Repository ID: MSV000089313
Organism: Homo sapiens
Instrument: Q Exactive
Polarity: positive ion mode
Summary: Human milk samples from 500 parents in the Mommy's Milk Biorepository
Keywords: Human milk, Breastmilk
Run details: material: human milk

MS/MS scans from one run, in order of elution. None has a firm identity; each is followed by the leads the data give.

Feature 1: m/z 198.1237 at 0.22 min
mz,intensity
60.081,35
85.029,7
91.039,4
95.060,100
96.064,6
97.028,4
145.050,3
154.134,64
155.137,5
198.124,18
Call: Tentatively Hercynine, C[N+](C)(C)C(Cc1cnc[nH]1)C(=O)[O-] (C9H15N3O2, [M+H]+). Likely class: Carboxylic acids and derivatives. (p = 0.69).
Peaks: 198.124 C9H16N3O2+ (precursor); 154.134 C8H16N3+ (CO2 lost); 97.028 C5H5O2+; 95.060 C5H7N2+; 85.029 C4H5O2+; 60.081 C3H10N+
Possible structures for C9H15N3O2 [M+H]+ (probability): Hercynine, C[N+](C)(C)C(Cc1cnc[nH]1)C(=O)[O-] (69%); other (31%)

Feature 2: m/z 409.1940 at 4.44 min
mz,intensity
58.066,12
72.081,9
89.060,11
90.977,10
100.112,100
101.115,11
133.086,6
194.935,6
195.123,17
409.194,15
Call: Small ions: 133.086 C6H13O3+, 100.112 C6H14N+, 89.060 C4H9O2+, 72.081 C4H10N+, 58.066 C3H8N+. Formula: undetermined. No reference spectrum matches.

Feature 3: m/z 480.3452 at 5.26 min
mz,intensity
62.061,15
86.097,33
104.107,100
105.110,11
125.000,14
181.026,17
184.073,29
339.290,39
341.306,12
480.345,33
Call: Likely the lipid LPC O-16:1 (C24H50NO6P, [M+H]+). (p = 0.75).
Peaks: 480.345 C24H51NO6P+ (precursor); 341.306 C21H41O3+; 339.290 C21H39O3+; 184.073 C5H15NO4P+; 181.026 C5H10O5P+; 125.000 C2H6O4P+; 104.107 C5H14NO+; 86.097 C5H12N+; 62.061 C2H8NO+

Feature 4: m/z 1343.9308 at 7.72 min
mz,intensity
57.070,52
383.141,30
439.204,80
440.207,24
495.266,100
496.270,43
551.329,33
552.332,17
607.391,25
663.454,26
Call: Formula: undetermined. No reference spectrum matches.
